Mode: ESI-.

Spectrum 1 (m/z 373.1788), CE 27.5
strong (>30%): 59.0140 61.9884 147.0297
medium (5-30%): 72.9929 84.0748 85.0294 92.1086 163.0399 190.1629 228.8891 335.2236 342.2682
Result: Fragments with one fitting formula: 85.0294 C4H5O2-, 72.9929 C2HO3-, 59.0140 C2H3O2-. No formula scored well. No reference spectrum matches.

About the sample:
Source given for the study: Alsophila spinulosa
Acquired on: Q Exactive
Data set: Reference metabolome of Alsophila spinulosa, several tissues, redundant spectra removed
